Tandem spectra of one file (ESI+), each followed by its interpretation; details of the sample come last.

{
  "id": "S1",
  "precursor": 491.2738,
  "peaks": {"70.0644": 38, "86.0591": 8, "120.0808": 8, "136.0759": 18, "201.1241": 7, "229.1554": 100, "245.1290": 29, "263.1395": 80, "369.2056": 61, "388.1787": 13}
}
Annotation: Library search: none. Candidate ion formulas, none certain: C26H39N2O7+, score 0.08. By mass alone: 86.0591 C4H8NO+, 70.0644 C4H8N+. Often a marker: 70.0644 (proline immonium); isomers are possible. RT = 213 s

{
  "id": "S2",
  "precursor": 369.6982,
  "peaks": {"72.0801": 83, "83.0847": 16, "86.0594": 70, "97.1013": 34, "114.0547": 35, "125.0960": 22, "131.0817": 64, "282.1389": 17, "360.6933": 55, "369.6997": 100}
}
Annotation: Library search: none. Formula: undetermined. By mass alone: 97.1013 C7H13+, 86.0594 C4H8NO+, 83.0847 C6H11+, 72.0801 C4H10N+. RT = 242 s

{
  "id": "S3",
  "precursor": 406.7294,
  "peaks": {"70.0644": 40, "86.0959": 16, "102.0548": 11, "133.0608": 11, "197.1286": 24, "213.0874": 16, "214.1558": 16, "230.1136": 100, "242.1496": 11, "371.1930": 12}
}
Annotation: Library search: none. Formula: undetermined. By mass alone: 102.0548 C4H8NO2+, 86.0959 C5H12N+, 70.0644 C4H8N+. Often a marker: 86.0959 (leucine or isoleucine immonium), 70.0644 (proline immonium); isomers are possible. RT = 293 s

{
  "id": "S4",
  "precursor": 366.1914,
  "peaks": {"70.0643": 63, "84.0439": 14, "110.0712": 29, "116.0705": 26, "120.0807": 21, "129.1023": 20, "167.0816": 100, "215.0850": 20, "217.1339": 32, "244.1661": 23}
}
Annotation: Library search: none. Formula: undetermined. By mass alone: 116.0705 C5H10NO2+, 70.0643 C4H8N+. Often a marker: 70.0643 (proline immonium); isomers are possible. RT = 303 s

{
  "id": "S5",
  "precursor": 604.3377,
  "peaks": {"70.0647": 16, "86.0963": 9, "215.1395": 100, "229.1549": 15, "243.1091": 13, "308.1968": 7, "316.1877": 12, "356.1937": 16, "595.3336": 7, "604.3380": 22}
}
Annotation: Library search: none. Formula: undetermined. By mass alone: 86.0963 C5H12N+, 70.0647 C4H8N+. Often a marker: 70.0647 (proline immonium); isomers are possible. RT = 315 s

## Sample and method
Organism or sample type: Burkholderia dolosa
Acquired on: impact II
This injection: time: 24 h; medium: LB; extract: solid-phase extraction; strain: AU0645
Study: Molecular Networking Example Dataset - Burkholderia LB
Keywords: Burkholderia, ornibactin
